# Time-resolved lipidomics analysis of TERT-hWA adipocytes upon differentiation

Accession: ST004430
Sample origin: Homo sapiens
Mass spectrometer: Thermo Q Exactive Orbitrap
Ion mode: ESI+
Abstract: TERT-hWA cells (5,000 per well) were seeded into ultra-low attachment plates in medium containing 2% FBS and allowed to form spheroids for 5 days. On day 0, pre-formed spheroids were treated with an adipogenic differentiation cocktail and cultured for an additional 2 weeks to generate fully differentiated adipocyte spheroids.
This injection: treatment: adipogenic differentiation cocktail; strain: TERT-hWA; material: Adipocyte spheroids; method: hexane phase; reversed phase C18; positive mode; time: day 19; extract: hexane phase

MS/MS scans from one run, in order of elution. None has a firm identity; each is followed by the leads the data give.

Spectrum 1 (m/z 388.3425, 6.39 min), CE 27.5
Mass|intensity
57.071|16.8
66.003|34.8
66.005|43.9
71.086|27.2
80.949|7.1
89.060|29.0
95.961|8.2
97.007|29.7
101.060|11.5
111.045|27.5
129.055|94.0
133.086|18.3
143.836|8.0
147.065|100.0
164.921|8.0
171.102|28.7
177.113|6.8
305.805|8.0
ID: [M+NH4]+ of C22H42O4; a weak lead is Di(2-ethylhexyl) adipate, CCCCC(CC)COC(=O)CCCCC(=O)OCC(CC)CCCC or something close to it. Estimated probability 0.69.
Ranked candidates for C22H42O4 [M+NH4]+: Di(2-ethylhexyl) adipate, CCCCC(CC)COC(=O)CCCCC(=O)OCC(CC)CCCC 0.47 | dioctan-2-yl hexanedioate, CCCCCCC(C)OC(=O)CCCCC(=O)OC(C)CCCCCC 0.05 | Dioctyl adipate, CCCCCCCCOC(=O)CCCCC(=O)OCCCCCCCC 0.03 | other 0.45
Peak assignments: 57.071 C4H9+ | 71.086 C5H11+ | 101.060 C5H9O2+ | 111.045 C6H7O2+ | 129.055 C6H9O3+ | 147.065 C6H11O4+ | 171.102 C9H15O3+

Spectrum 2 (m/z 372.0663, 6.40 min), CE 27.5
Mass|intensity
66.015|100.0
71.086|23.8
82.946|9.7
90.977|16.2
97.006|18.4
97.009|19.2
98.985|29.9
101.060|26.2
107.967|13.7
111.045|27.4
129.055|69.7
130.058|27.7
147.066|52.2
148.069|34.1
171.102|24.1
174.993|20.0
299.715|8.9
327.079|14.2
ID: Low-mass fragments fit 171.102 C9H15O3+, 129.055 C6H9O3+, 111.045 C6H7O2+, 101.060 C5H9O2+, 71.086 C5H11+. The spectrum may be mixed.

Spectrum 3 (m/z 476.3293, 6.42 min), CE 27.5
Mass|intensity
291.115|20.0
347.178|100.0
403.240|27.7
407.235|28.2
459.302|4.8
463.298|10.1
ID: [M+NH4]+ of C28H43O3P; best candidate, uncertain: bis(2,4-ditert-butylphenyl) hydrogen phosphite, CC(C)(C)c1ccc(OP(O)Oc2ccc(C(C)(C)C)cc2C(C)(C)C)c(C(C)(C)C)c1. Likely class: Benzene and substituted derivatives. Estimated probability 0.57.
Ranked candidates for C28H43O3P [M+NH4]+: bis(2,4-ditert-butylphenyl) hydrogen phosphite, CC(C)(C)c1ccc(OP(O)Oc2ccc(C(C)(C)C)cc2C(C)(C)C)c(C(C)(C)C)c1 0.57 | other 0.43
Peak assignments: 291.115 C16H20O3P+ | 347.178 C20H28O3P+ | 403.240 C24H36O3P+ loss of C4H11N | 459.302 C28H44O3P+ loss of NH3

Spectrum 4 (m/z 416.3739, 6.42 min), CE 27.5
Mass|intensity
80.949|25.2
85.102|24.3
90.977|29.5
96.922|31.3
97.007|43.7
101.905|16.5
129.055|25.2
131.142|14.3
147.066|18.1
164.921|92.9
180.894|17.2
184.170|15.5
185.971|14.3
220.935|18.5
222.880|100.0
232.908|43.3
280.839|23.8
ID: Best ion formula, uncertain: C24H50NO4+. This scan alone may not settle the call. Much of the strong signal is not assigned to this ion.

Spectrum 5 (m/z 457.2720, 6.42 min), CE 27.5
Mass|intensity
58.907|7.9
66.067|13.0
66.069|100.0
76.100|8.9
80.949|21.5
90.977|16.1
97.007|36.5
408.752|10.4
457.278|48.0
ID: Composition C26H42KO4+; not identified further. Another ion of the same compound would help confirm this.

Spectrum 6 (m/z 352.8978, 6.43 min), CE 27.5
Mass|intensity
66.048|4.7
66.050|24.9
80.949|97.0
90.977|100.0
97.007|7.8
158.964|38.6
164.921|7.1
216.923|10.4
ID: Reads as inorganic or metal-containing ion. Estimated probability 0.80.

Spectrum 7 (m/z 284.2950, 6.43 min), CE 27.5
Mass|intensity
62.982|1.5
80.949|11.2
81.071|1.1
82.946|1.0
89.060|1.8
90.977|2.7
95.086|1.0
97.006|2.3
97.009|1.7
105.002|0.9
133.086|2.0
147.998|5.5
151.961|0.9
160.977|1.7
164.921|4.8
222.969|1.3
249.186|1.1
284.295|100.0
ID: Best ion formula, uncertain: C18H38NO+. The call may need more than this one scan. The spectrum may be mixed.

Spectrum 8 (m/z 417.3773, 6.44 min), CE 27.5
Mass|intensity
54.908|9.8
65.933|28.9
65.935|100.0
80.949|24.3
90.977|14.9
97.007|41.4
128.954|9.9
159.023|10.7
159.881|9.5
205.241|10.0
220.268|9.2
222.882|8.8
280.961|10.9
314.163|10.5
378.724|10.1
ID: Best ion formula, uncertain: C24H50NO4+. The selected precursor is its M+1 isotope peak.

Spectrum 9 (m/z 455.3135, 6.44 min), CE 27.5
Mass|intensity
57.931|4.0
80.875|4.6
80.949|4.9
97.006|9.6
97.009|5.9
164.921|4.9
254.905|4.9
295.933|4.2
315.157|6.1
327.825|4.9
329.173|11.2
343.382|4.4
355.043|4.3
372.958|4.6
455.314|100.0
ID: Composition C27H44NaO4+; not identified further. This scan alone may not settle the call.

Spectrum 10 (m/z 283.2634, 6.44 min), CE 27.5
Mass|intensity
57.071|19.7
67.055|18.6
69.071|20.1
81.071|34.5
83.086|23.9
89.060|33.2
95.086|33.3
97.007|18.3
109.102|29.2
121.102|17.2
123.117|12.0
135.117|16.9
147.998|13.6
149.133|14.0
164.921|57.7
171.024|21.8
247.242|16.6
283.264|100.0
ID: Likely formula C18H34O2 ([M+H]+, ion C18H35O2+). Estimated probability 0.92. The spectrum may be mixed.
Peak assignments: 57.071 C4H9+ | 67.055 C5H7+ | 69.071 C5H9+ | 81.071 C6H9+ | 83.086 C6H11+ | 95.086 C7H11+ | 109.102 C8H13+ | 121.102 C9H13+ | 123.117 C9H15+ | 135.117 C10H15+ | 149.133 C11H17+ | 247.242 C18H31+ loss of 2 H2O | 283.264 C18H35O2+ (precursor)

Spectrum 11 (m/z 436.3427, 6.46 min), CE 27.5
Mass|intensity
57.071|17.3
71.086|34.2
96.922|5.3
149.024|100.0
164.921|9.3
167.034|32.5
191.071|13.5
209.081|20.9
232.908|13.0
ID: [M+NH4]+ of C26H42O4; a weak lead is Diisononyl phthalate, CC(C)CCCCCCOC(=O)c1ccccc1C(=O)OCCCCCCC(C)C or something close to it. Likely class: Benzene and substituted derivatives. Estimated probability 0.68.
Ranked candidates for C26H42O4 [M+NH4]+: Diisononyl phthalate, CC(C)CCCCCCOC(=O)c1ccccc1C(=O)OCCCCCCC(C)C 0.27 | 3-O-pentadecyl 1-O-propyl benzene-1,3-dicarboxylate, CCCCCCCCCCCCCCCOC(=O)c1cccc(C(=O)OCCC)c1 0.03 | Dinonyl phthalate, CCCCCCCCCOC(=O)c1ccccc1C(=O)OCCCCCCCCC 0.03 | Octyl decyl phthalate, CCCCCCCCCCOC(=O)c1ccccc1C(=O)OCCCCCCCC 0.03 | other 0.64
Peak assignments: 57.071 C4H9+ | 71.086 C5H11+ | 149.024 C8H5O3+ | 167.034 C8H7O4+ | 191.071 C11H11O3+ | 209.081 C11H13O4+

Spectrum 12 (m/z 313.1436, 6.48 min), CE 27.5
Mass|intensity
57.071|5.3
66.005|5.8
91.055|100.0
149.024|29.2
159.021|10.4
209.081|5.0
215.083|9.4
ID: [M+H]+ of C19H20O4; probably Benzyl butyl phthalate, CCCCOC(=O)c1ccccc1C(=O)OCc1ccccc1 or a near isomer. Likely class: Benzene and substituted derivatives. Estimated probability 0.83.
Ranked candidates for C19H20O4 [M+H]+: Benzyl butyl phthalate, CCCCOC(=O)c1ccccc1C(=O)OCc1ccccc1 0.83 | other 0.17
Peak assignments: 57.071 C4H9+ | 91.055 C7H7+ | 149.024 C8H5O3+ | 209.081 C11H13O4+

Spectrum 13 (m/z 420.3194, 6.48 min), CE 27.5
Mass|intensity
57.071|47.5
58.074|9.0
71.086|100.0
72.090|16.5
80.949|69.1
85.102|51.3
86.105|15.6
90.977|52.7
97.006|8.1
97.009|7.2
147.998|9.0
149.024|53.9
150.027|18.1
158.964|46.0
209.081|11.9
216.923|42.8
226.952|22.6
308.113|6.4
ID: Composition C26H43O4+; not identified further. The selected precursor is its M+1 isotope peak.

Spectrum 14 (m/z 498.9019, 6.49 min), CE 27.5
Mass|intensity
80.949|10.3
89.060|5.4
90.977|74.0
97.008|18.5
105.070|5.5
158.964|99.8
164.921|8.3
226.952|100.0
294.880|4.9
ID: Likely salt cluster ion: C7H3O10F6Na6+. Estimated probability 0.96.

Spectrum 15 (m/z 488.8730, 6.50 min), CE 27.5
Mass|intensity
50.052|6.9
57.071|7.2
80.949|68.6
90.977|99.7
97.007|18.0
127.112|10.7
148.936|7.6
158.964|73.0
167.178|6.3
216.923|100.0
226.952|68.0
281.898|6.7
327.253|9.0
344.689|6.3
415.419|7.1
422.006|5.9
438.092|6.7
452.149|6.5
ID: Reads as inorganic or metal-containing ion. Estimated probability 0.80.

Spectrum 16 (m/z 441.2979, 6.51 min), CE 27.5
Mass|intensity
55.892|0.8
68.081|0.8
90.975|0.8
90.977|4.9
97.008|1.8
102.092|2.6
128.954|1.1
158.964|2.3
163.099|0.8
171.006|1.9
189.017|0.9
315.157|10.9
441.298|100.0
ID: [M+Na]+ of C26H42O4; a weak lead is Diisononyl phthalate, CC(C)CCCCCCOC(=O)c1ccccc1C(=O)OCCCCCCC(C)C or something close to it. Estimated probability 0.70.
Ranked candidates for C26H42O4 [M+Na]+: Diisononyl phthalate, CC(C)CCCCCCOC(=O)c1ccccc1C(=O)OCCCCCCC(C)C 0.70 | Bis(3,5,5-trimethylhexyl) phthalate, CC(CCOC(=O)c1ccccc1C(=O)OCCC(C)CC(C)(C)C)CC(C)(C)C 0.07 | Dinonyl phthalate, CCCCCCCCCOC(=O)c1ccccc1C(=O)OCCCCCCCCC 0.05 | bis(2,4-dimethylheptyl) benzene-1,2-dicarboxylate, CCCC(C)CC(C)COC(=O)c1ccccc1C(=O)OCC(C)CC(C)CCC 0.03 | other 0.15
Peak assignments: 189.017 C8H6NaO4+ | 315.157 C17H24NaO4+ | 441.298 C26H42NaO4+ (precursor)

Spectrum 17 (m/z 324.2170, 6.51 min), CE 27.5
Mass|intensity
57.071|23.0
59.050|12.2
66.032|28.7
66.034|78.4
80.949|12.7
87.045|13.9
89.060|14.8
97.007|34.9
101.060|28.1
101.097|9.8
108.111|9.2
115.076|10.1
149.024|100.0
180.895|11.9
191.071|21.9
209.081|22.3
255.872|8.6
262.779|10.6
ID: Best ion formula, uncertain: C18H30NO4+. Estimated probability 0.71.
Peak assignments: 57.071 C4H9+ | 59.050 C3H7O+ | 87.045 C4H7O2+ | 101.060 C5H9O2+ | 101.097 C6H13O+ | 115.076 C6H11O2+ | 149.024 C8H5O3+ | 209.081 C11H13O4+

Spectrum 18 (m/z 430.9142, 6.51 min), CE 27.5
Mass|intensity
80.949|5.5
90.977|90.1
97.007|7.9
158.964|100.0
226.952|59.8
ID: Likely salt cluster ion: C6H6O12Na7+. Estimated probability 0.84.

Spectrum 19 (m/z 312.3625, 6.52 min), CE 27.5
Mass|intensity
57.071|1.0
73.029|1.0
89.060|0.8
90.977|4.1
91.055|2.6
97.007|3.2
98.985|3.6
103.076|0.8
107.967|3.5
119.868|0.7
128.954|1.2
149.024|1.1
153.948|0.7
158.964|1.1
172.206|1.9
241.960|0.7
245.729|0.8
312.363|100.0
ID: Best ion formula, uncertain: C21H46N+. The call may need more than this one scan. The spectrum may be mixed.

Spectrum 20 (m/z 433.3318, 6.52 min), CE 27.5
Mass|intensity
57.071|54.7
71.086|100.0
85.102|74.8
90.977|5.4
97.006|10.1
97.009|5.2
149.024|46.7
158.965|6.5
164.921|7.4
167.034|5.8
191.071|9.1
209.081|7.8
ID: Likely formula C27H44O4 ([M+H]+, ion C27H45O4+). Estimated probability 0.89.
Ranked candidates for C27H44O4 [M+H]+: CC(C)CCCCCCCOC(=O)c1ccccc1C(=O)OCCCCCCC(C)C 0.14 | 2-O-decyl 1-O-nonyl benzene-1,2-dicarboxylate, CCCCCCCCCCOC(=O)c1ccccc1C(=O)OCCCCCCCCC 0.09 | other 0.77
Peak assignments: 57.071 C4H9+ | 71.086 C5H11+ | 85.102 C6H13+ | 149.024 C8H5O3+ | 167.034 C8H7O4+ | 191.071 C11H11O3+ | 209.081 C11H13O4+

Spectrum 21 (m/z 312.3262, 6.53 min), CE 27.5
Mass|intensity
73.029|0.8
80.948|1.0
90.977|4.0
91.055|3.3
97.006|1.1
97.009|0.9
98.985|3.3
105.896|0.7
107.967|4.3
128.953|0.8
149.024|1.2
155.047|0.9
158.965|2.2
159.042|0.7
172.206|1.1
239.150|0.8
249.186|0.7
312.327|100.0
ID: Low-mass fragments fit 172.206 C11H26N+, 91.055 C7H7+, 73.029 C3H5O2+. The spectrum may be mixed.

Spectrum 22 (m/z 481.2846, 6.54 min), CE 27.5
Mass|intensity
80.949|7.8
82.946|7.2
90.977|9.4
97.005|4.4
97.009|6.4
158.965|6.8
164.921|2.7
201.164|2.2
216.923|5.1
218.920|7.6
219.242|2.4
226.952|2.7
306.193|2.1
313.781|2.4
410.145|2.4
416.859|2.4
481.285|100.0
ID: Best ion formula, uncertain: C28H43NaO3P+. Another ion of the same compound would help confirm this.

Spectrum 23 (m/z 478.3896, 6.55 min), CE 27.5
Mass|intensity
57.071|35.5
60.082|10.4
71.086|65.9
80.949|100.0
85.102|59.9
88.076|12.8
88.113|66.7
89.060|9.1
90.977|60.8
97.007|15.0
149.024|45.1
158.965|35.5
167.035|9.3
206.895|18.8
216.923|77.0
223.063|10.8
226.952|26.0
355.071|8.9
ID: Best ion formula, uncertain: C29H52NO4+. This scan alone may not settle the call. Much of the strong signal is not assigned to this ion.

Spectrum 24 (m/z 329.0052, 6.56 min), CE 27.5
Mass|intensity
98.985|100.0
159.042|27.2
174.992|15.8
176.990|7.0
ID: Best ion formula, uncertain: C9H19Cl3O4P+. The selected precursor is its M+2 isotope peak.

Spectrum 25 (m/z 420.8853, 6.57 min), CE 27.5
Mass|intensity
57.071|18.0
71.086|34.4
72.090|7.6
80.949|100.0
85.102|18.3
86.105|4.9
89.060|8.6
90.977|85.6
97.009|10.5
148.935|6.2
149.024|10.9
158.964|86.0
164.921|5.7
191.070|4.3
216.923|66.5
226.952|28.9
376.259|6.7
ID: Reads as inorganic or metal-containing ion. Estimated probability 0.80.
